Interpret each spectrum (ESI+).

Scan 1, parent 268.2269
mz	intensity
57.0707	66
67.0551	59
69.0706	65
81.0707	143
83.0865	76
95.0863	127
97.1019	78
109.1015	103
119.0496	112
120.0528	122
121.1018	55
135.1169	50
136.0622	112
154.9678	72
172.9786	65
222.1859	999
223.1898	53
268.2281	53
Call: Ion formula probably C16H30NO2+. Elutes at 805 s.
Peak assignments: 57.0707: C4H9+ | 67.0551: C5H7+ | 69.0706: C5H9+ | 81.0707: C6H9+ | 83.0865: C6H11+ | 95.0863: C7H11+ | 97.1019: C7H13+ | 109.1015: C8H13+ | 119.0496: C8H7O+ | 121.1018: C9H13+ | 135.1169: C10H15+ | 222.1859: C14H24NO+ (C2H6O lost) | 268.2281: C16H30NO2+ (precursor)

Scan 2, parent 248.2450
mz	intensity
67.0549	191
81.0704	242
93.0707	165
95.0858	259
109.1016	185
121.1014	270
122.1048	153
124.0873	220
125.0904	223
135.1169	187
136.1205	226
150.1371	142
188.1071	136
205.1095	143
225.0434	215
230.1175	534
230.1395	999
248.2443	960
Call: Not annotated. Elutes at 778 s.

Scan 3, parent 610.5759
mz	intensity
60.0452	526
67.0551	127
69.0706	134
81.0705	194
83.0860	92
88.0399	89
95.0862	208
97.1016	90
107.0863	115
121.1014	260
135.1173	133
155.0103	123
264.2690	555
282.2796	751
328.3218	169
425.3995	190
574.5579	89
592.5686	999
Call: Likely the lipid Cer 38:1;O3 (C38H75NO4, [M+H]+). Elutes at 781 s.
Peak assignments: 60.0452: C2H6NO+ | 67.0551: C5H7+ | 69.0706: C5H9+ | 81.0705: C6H9+ | 83.0860: C6H11+ | 88.0399: C3H6NO2+ | 95.0862: C7H11+ | 97.1016: C7H13+ | 107.0863: C8H11+ | 121.1014: C9H13+ | 135.1173: C10H15+ | 264.2690: C18H34N+ | 282.2796: C18H36NO+ | 328.3218: C20H42NO2+ | 425.3995: C27H53O3+ | 574.5579: C38H72NO2+ (2 H2O lost) | 592.5686: C38H74NO3+ (H2O lost)

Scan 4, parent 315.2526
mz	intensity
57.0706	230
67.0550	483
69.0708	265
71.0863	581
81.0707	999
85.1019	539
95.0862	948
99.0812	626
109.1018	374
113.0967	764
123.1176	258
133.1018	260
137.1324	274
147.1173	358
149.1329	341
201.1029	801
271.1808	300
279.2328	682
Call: Ion C18H35O4+, likely [M+H]+ of C18H34O4; structure open. Elutes at 795 s.
Peak assignments: 57.0706: C4H9+ | 67.0550: C5H7+ | 69.0708: C5H9+ | 71.0863: C5H11+ | 81.0707: C6H9+ | 85.1019: C6H13+ | 95.0862: C7H11+ | 99.0812: C6H11O+ | 109.1018: C8H13+ | 113.0967: C7H13O+ | 123.1176: C9H15+ | 133.1018: C10H13+ | 137.1324: C10H17+ | 147.1173: C11H15+ | 149.1329: C11H17+ | 279.2328: C18H31O2+ (2 H2O lost)

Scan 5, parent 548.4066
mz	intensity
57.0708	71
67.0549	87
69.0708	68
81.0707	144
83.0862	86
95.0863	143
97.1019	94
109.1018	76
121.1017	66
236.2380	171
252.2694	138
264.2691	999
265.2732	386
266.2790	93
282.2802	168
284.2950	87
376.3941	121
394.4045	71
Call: By mass alone: 121.1017 C9H13+, 109.1018 C8H13+, 97.1019 C7H13+, 95.0863 C7H11+, 83.0862 C6H11+, 81.0707 C6H9+, 69.0708 C5H9+, 67.0549 C5H7+. Elutes at 784 s.

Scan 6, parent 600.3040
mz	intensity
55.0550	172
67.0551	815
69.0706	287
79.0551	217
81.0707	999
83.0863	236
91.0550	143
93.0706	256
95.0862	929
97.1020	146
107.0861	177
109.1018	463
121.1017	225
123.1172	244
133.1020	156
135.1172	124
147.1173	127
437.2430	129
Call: Tentative formulas, best first: C26H50NO12S+ 0.82. Assuming C26H50NO12S+: assigned ions: 147.1173 C11H15+, 135.1172 C10H15+, 133.1020 C10H13+, 123.1172 C9H15+, 121.1017 C9H13+, 109.1018 C8H13+, 107.0861 C8H11+, 97.1020 C7H13+, 95.0862 C7H11+, 93.0706 C7H9+, 91.0550 C7H7+, 83.0863 C6H11+, 81.0707 C6H9+, 79.0551 C6H7+, 69.0706 C5H9+, 67.0551 C5H7+, 55.0550 C4H7+. Elutes at 789 s.

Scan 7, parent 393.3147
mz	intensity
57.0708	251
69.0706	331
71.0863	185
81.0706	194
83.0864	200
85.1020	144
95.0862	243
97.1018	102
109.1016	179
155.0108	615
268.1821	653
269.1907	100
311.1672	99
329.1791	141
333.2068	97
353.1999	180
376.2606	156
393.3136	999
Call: By mass alone: 109.1016 C8H13+, 97.1018 C7H13+, 95.0862 C7H11+, 85.1020 C6H13+, 83.0864 C6H11+, 81.0706 C6H9+, 71.0863 C5H11+, 69.0706 C5H9+. Elutes at 804 s.

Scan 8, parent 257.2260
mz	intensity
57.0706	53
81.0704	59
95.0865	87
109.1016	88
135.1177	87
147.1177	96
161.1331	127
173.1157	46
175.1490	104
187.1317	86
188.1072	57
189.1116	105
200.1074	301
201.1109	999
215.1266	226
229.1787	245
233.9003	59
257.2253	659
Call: By mass alone: 161.1331 C12H17+, 147.1177 C11H15+, 135.1177 C10H15+, 109.1016 C8H13+, 95.0865 C7H11+, 81.0704 C6H9+, 57.0706 C4H9+. Elutes at 786 s.

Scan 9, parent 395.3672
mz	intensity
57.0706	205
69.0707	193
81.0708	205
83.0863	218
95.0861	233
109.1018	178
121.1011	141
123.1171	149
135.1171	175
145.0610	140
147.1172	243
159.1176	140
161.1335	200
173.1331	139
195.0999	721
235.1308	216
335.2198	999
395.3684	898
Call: By mass alone: 173.1331 C13H17+, 161.1335 C12H17+, 159.1176 C12H15+, 147.1172 C11H15+, 145.0610 C5H9N2O3+, 135.1171 C10H15+, 123.1171 C9H15+, 121.1011 C9H13+, 109.1018 C8H13+, 95.0861 C7H11+, 83.0863 C6H11+, 81.0708 C6H9+, 69.0707 C5H9+, 57.0706 C4H9+. Elutes at 781 s.

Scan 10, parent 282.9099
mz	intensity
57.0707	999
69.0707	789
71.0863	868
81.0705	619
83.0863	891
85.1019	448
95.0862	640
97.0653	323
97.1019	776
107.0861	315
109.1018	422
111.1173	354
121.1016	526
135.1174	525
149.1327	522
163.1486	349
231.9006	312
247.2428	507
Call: By mass alone: 81.0705 C6H9+, 71.0863 C5H11+, 69.0707 C5H9+, 57.0707 C4H9+. Elutes at 786 s.

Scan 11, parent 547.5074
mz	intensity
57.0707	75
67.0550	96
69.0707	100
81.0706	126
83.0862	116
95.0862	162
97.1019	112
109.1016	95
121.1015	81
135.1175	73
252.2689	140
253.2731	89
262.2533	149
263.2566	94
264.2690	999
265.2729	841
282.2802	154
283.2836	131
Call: Ion formula probably C36H67O3+. Another ion of the same compound would help confirm this. Much of the strong signal is not assigned to this ion. Elutes at 791 s.

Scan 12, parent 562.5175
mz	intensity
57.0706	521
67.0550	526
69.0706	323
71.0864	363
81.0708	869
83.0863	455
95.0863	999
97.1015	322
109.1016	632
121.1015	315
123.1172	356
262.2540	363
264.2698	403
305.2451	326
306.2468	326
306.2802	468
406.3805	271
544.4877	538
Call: By mass alone: 123.1172 C9H15+, 121.1015 C9H13+, 109.1016 C8H13+, 97.1015 C7H13+, 95.0863 C7H11+, 83.0863 C6H11+, 81.0708 C6H9+, 71.0864 C5H11+, 69.0706 C5H9+, 67.0550 C5H7+, 57.0706 C4H9+. Tentative formulas, best first: C36H68NO3+ 0.34. Elutes at 793 s.

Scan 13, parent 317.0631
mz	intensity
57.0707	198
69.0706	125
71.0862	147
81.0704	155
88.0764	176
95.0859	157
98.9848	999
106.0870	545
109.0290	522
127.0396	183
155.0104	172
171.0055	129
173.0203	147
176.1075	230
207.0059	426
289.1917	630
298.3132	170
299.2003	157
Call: Ion C9H18O10P+, likely [M+H]+ of C9H17O10P; structure open. Elutes at 804 s.
Peak assignments: 57.0707: C4H9+ | 69.0706: C5H9+ | 71.0862: C5H11+ | 81.0704: C6H9+ | 95.0859: C7H11+ | 98.9848: H4O4P+ | 109.0290: C6H5O2+ | 127.0396: C6H7O3+ | 155.0104: C3H8O5P+ | 171.0055: C3H8O6P+ | 207.0059: C6H8O6P+

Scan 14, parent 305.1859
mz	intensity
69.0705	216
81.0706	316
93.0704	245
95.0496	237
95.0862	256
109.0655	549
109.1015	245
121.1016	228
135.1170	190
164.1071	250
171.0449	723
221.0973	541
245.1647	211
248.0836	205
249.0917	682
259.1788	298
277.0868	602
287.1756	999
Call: Ion formula probably C17H25N2O3+. Elutes at 783 s.

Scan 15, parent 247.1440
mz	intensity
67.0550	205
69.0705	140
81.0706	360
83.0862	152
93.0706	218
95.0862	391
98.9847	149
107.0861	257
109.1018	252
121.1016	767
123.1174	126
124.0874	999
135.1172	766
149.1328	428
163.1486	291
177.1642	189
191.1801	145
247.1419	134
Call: Ion formula probably C14H19N2O2+. This spectrum alone may not be enough to confirm it. Elutes at 799 s.
Peak assignments: 67.0550: C5H7+ | 69.0705: C5H9+ | 81.0706: C6H9+ | 83.0862: C6H11+ | 93.0706: C7H9+ | 95.0862: C7H11+ | 107.0861: C8H11+ | 109.1018: C8H13+ | 121.1016: C9H13+ | 123.1174: C9H15+ | 135.1172: C10H15+ | 149.1328: C11H17+ (C3H2N2O2 lost) | 163.1486: C12H19+ (C2N2O2 lost)

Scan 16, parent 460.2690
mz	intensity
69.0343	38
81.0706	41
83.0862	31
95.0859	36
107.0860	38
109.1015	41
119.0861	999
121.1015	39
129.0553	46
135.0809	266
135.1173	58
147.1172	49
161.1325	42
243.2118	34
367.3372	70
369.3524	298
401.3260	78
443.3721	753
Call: By mass alone: 135.1173 C10H15+, 135.0809 C9H11O+, 119.0861 C9H11+. Elutes at 794 s.

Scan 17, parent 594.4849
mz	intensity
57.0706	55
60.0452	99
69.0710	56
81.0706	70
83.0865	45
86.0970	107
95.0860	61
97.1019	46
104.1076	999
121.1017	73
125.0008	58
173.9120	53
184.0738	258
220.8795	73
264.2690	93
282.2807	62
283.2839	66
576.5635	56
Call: A weak lead: LPC O-24:0, C32H68NO6P, [M+H]+. Elutes at 801 s.
Peak assignments: 57.0706: C4H9+ | 60.0452: C2H6NO+ | 69.0710: C5H9+ | 81.0706: C6H9+ | 83.0865: C6H11+ | 86.0970: C5H12N+ | 95.0860: C7H11+ | 97.1019: C7H13+ | 104.1076: C5H14NO+ | 121.1017: C9H13+ | 125.0008: C2H6O4P+ | 184.0738: C5H15NO4P+ | 264.2690: C18H34N+ | 282.2807: C18H36NO+

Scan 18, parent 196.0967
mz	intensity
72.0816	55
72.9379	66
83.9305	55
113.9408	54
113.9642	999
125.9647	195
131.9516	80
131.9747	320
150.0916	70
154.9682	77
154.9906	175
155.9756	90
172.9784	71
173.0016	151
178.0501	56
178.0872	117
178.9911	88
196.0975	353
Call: Ion formula probably C10H14NO3+. This spectrum alone may not be enough to confirm it. Much of the strong signal is not assigned to this ion. Elutes at 800 s.

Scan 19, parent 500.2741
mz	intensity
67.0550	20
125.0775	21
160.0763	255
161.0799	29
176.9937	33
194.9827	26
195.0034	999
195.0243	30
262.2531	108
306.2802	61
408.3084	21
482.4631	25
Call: Ion C23H44NNaO7P+, likely [M+Na]+ of C23H44NO7P; structure open. Elutes at 802 s.
Possible structures for C23H44NO7P [M+Na]+ (probability): GP-NAE 18:2, CCCCCC=CCC=CCCCCCCCC(=O)NCCOP(=O)(O)OCC(O)CO, p=24% | something else, p=76%
Peak assignments: 160.0763: C10H10NO+ | 195.0034: C3H9NaO6P+ | 306.2802: C20H36NO+

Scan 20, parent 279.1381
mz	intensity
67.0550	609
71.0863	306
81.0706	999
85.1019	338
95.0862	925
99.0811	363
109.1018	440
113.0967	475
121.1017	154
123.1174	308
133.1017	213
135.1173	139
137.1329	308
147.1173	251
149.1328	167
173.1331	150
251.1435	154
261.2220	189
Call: The ion is C19H19O2+. This scan alone may not settle the call. Elutes at 797 s.
Peak assignments: 67.0550: C5H7+ | 71.0863: C5H11+ | 81.0706: C6H9+ | 95.0862: C7H11+ | 99.0811: C6H11O+ | 109.1018: C8H13+ | 113.0967: C7H13O+ | 121.1017: C9H13+ | 133.1017: C10H13+ | 147.1173: C11H15+ | 251.1435: C18H19O+ (CO lost)

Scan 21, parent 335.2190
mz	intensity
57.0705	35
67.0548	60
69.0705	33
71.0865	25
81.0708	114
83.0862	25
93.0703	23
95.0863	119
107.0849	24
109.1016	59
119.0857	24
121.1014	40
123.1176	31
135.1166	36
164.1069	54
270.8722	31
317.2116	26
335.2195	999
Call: Ion C18H32NaO4+, likely [M+Na]+ of C18H32O4; structure open. Elutes at 801 s.
Peak assignments: 57.0705: C4H9+ | 67.0548: C5H7+ | 69.0705: C5H9+ | 71.0865: C5H11+ | 81.0708: C6H9+ | 83.0862: C6H11+ | 93.0703: C7H9+ | 95.0863: C7H11+ | 109.1016: C8H13+ | 119.0857: C9H11+ | 121.1014: C9H13+ | 123.1176: C9H15+ | 135.1166: C10H15+ | 335.2195: C18H32NaO4+ (precursor)

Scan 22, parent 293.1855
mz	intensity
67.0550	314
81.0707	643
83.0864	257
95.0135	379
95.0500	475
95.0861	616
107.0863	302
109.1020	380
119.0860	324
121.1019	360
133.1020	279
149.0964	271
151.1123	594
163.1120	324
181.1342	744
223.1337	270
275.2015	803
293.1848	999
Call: By mass alone: 151.1123 C10H15O+, 149.0964 C10H13O+, 133.1020 C10H13+, 121.1019 C9H13+, 119.0860 C9H11+, 109.1020 C8H13+, 107.0863 C8H11+, 95.0861 C7H11+, 95.0500 C6H7O+, 95.0135 C5H3O2+, 83.0864 C6H11+, 81.0707 C6H9+, 67.0550 C5H7+. Elutes at 778 s.

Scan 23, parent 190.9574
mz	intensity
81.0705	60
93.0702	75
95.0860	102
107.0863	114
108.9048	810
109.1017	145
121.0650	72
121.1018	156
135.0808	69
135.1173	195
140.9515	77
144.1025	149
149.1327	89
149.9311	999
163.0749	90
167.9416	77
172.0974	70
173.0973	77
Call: Unknown. Elutes at 790 s.

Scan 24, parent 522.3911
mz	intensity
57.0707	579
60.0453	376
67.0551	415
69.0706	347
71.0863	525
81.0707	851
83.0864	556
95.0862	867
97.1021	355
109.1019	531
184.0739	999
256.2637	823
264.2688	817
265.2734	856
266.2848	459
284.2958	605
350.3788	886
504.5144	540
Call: Tentative formulas, best first: C27H57NO6P+ 0.69. Top candidate: [M+H]+ of C27H56NO6P. Assuming C27H57NO6P+: assigned ions: 350.3788 C24H48N+, 284.2958 C18H38NO+, 266.2848 C18H36N+, 264.2688 C18H34N+, 256.2637 C16H34NO+, 184.0739 C5H15NO4P+, 109.1019 C8H13+, 97.1021 C7H13+, 95.0862 C7H11+, 83.0864 C6H11+, 81.0707 C6H9+, 71.0863 C5H11+, 69.0706 C5H9+, 67.0551 C5H7+, 60.0453 C2H6NO+, 57.0707 C4H9+. Elutes at 782 s.

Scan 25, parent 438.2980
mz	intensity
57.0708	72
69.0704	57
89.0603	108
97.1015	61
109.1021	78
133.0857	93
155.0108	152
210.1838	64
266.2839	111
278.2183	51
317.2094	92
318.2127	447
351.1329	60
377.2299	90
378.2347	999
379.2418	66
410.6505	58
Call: The ion is C23H45KNO4+. Another ion of the same compound would help confirm this. Elutes at 805 s.

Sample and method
Source given for the study: cereal vinegar sediment (food)
Acquired on: Q Exactive HF-X
Sample: method: positive mode, HSS T3, Q Exactive HF-X; material: cereal vinegar sediment; extract: 80% methanol
Study: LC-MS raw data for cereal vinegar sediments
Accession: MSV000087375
